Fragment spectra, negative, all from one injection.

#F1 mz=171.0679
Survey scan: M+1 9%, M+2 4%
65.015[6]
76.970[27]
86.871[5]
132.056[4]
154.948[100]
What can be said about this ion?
Composition C9H7N4-; not identified further. A better scan would help confirm this. Some main peaks are unassigned, so the spectrum may be mixed. Elutes at 0.3 min. Collision energy 77.

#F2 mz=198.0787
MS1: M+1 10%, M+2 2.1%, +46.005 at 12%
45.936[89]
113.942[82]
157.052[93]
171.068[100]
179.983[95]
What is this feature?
Mass differences fit HCN to 171.068. Assigned ions: 171.068 C9H7N4-, 157.052 C8H5N4-. Ion formula probably C10H8N5-. Some main peaks are unassigned, so the spectrum may be mixed. Elutes at 0.3 min. Collision energy 77.

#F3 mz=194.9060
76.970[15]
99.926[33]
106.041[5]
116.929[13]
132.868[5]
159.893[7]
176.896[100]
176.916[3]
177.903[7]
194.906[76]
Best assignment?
Likely inorganic or metal-containing ion. Elutes at 0.3 min. Collision energy 77.

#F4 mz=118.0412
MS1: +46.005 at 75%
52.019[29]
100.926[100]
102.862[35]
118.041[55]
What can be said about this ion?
Ion formula probably C6H4N3-. Elutes at 0.3 min. Collision energy 77.

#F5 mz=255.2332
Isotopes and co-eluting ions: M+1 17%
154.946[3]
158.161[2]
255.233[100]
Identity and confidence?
Composition C16H31O2-; not identified further. A better scan would help confirm this. Elutes at 0.3 min. Collision energy 77.

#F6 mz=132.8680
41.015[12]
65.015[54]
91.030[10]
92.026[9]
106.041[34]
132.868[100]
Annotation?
Unassigned. The spectrum may be mixed. Elutes at 0.3 min. Collision energy 77.

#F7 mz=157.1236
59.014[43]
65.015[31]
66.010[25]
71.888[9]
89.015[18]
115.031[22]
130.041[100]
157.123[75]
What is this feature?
Likely formula C9H18O2 ([M-H]-, ion C9H17O2-). The spectrum may be mixed. Elutes at 0.3 min. Collision energy 77.

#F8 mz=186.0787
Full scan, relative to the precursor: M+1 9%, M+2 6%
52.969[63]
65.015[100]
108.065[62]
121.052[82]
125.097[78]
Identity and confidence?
Assigned ions: 121.052 C5H5N4-, 65.015 C3HN2-. Likely formula C9H9N5 ([M-H]-, ion C9H8N5-). Elutes at 0.4 min. Collision energy 77.

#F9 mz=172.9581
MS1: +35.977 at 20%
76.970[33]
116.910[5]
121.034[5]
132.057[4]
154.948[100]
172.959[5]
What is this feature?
Mass differences fit H2O to 154.948. Ion formula probably C2H5O5S2-. A better scan would help confirm this. Elutes at 0.4 min. Collision energy 77.

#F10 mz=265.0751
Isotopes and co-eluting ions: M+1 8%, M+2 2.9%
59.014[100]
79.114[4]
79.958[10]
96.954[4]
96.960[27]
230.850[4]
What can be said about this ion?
Likely formula C10H18O6S ([M-H]-, ion C10H17O6S-). A better scan would help confirm this. Elutes at 0.4 min. Collision energy 77.

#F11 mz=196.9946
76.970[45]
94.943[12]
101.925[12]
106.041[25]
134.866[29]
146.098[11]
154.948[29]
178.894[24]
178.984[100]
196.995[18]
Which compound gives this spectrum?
Likely inorganic or metal-containing ion. The spectrum may be mixed. Elutes at 0.4 min. Collision energy 77.

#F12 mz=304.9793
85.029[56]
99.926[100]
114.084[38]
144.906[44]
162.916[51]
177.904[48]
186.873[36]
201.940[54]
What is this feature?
Likely inorganic or metal-containing ion. Elutes at 0.4 min. Collision energy 77.

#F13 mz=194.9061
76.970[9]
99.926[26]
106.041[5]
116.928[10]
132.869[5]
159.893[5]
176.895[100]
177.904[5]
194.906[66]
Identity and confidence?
Likely inorganic or metal-containing ion. Elutes at 0.4 min. Collision energy 77.

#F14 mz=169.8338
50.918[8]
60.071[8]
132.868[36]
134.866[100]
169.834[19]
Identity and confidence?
Likely inorganic or metal-containing ion. A better scan would help confirm this. Elutes at 0.4 min. Collision energy 77.

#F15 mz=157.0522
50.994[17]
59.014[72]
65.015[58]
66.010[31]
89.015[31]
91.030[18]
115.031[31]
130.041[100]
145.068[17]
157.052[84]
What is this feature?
Mass differences fit HCN to 130.041. Main product ions: 130.041 C7H4N3-, 91.030 C5H3N2-, 65.015 C3HN2-. Likely formula C8H6N4 ([M-H]-, ion C8H5N4-). The spectrum may be mixed. Elutes at 0.4 min. Collision energy 77.
Candidates for C8H6N4 [M-H]-, with the chance of each: 5% [3-(cyanoamino)phenyl]cyanamide, N#CNc1cccc(NC#N)c1; 5% [2-(cyanoamino)phenyl]cyanamide, N#CNc1ccccc1NC#N; 5% quinoxaline-2,3-diimine, N=C1N=c2ccccc2=NC1=N; 4% [4-(cyanoamino)phenyl]cyanamide, N#CNc1ccc(NC#N)cc1; 81% none of these

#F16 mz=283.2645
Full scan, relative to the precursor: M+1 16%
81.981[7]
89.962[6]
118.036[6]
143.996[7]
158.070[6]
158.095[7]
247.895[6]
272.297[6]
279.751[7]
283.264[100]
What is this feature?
Ion formula probably C18H35O2-. Elutes at 0.4 min. Collision energy 77.

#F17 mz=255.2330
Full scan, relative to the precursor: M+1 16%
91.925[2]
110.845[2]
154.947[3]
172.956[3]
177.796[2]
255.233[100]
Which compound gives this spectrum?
Composition C16H31O2-; not identified further. Elutes at 0.4 min. Collision energy 77.

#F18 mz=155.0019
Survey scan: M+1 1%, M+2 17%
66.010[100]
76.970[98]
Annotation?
Ion formula probably C3H7O5S-. A better scan would help confirm this. Elutes at 0.4 min. Collision energy 77.

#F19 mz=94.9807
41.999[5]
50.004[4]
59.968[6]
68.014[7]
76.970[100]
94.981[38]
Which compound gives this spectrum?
Mass differences fit H2O to 76.970. Likely formula CH4O3S ([M-H]-, ion CH3O3S-). A better scan would help confirm this. Elutes at 0.4 min. Collision energy 77.
Candidates for CH4O3S [M-H]-, with the chance of each: 29% Methanesulfonic acid, CS(=O)(=O)O; 5% C=S(=O)(O)O; 3% hydroxymethanesulfinic acid, O=S(O)CO; 63% none of these

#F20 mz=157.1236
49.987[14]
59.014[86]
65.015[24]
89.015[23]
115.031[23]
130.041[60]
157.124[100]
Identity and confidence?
Likely formula C9H18O2 ([M-H]-, ion C9H17O2-). The spectrum may be mixed. Elutes at 0.4 min. Collision energy 77.

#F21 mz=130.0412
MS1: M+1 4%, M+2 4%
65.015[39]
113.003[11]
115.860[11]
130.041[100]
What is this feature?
Likely formula C7H5N3 ([M-H]-, ion C7H4N3-). Elutes at 0.4 min. Collision energy 77.

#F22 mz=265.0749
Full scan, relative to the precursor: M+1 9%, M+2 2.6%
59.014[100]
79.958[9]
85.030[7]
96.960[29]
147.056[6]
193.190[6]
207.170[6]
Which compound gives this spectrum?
Likely formula C10H18O6S ([M-H]-, ion C10H17O6S-). A better scan would help confirm this. Elutes at 0.4 min. Collision energy 77.

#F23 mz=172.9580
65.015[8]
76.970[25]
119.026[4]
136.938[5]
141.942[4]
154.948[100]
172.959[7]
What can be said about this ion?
Mass differences fit H2O to 154.948. Ion formula probably C2H5O5S2-. A better scan would help confirm this. The spectrum may be mixed. Elutes at 0.4 min. Collision energy 77.

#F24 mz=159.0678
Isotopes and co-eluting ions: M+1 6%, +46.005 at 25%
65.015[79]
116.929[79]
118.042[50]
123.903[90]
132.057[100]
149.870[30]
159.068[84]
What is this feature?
Mass differences fit HCN to 132.057. Ion formula probably C8H7N4-. A better scan would help confirm this. Elutes at 0.4 min. Collision energy 77.

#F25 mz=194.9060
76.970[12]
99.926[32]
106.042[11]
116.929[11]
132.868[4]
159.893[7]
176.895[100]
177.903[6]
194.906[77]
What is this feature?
Likely inorganic or metal-containing ion. Elutes at 0.4 min. Collision energy 77.

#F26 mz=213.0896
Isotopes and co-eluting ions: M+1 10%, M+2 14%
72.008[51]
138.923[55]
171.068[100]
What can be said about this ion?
Composition C10H9N6-; not identified further. A better scan would help confirm this. Elutes at 0.4 min. Collision energy 77.

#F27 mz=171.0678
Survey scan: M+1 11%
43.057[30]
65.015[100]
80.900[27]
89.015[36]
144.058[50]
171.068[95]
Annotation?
Mass differences fit HCN to 144.058. Main product ions: 144.058 C8H6N3-, 65.015 C3HN2-. Likely formula C9H8N4 ([M-H]-, ion C9H7N4-). Elutes at 0.4 min. Collision energy 77.
Candidates for C9H8N4 [M-H]-, with the chance of each: 27% C=C1CC(C)=NC(C#N)=C(C#N)N1; 73% none of these

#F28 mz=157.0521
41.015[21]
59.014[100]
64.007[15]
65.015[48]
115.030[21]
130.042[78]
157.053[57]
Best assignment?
Mass differences fit HCN to 130.042. Fragments: 130.042 C7H4N3-, 65.015 C3HN2-. Likely formula C8H6N4 ([M-H]-, ion C8H5N4-). The spectrum may be mixed. Elutes at 0.4 min. Collision energy 77.
Candidates for C8H6N4 [M-H]-, with the chance of each: 5% [3-(cyanoamino)phenyl]cyanamide, N#CNc1cccc(NC#N)c1; 5% [2-(cyanoamino)phenyl]cyanamide, N#CNc1ccccc1NC#N; 5% quinoxaline-2,3-diimine, N=C1N=c2ccccc2=NC1=N; 4% [4-(cyanoamino)phenyl]cyanamide, N#CNc1ccc(NC#N)cc1; 81% none of these

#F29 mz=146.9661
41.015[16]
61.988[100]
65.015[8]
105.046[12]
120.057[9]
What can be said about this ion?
No annotation. The spectrum may be mixed. Elutes at 0.5 min. Collision energy 77.

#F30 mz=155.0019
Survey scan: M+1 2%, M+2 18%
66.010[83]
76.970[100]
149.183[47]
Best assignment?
Ion formula probably C3H7O5S-. A better scan would help confirm this. Elutes at 0.5 min. Collision energy 77.

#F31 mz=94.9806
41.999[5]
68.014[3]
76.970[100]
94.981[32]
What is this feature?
Mass differences fit H2O to 76.970. Composition CH3O3S-; not identified further. A better scan would help confirm this. Elutes at 0.5 min. Collision energy 77.
Candidates for CH4O3S [M-H]-, with the chance of each: 11% Methanesulfonic acid, CS(=O)(=O)O; 3% C=S(=O)(O)O; 86% none of these

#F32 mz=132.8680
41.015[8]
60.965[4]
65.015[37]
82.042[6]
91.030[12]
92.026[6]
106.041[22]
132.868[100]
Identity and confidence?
No annotation. The spectrum may be mixed. Elutes at 0.5 min. Collision energy 77.

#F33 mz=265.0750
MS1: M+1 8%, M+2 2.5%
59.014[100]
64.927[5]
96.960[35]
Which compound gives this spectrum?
Fragments: 96.960 HO4S-, 59.014 C2H3O2-. Likely formula C10H18O6S ([M-H]-, ion C10H17O6S-). Elutes at 0.5 min. Collision energy 77.

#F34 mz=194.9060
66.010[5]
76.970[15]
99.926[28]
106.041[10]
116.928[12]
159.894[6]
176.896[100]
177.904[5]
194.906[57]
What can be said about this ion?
Likely inorganic or metal-containing ion. Elutes at 0.5 min. Collision energy 77.

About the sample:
Species: Escherichia coli
Acquired on: Thermo Orbitrap Exploris 240
Preparation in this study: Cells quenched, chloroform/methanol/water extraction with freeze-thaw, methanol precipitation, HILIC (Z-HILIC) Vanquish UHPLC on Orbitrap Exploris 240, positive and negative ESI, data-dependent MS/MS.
Material: bacterial cell pellet
Dose: 4x MIC
Time: 4 h
Strain: clinical isolate
Project: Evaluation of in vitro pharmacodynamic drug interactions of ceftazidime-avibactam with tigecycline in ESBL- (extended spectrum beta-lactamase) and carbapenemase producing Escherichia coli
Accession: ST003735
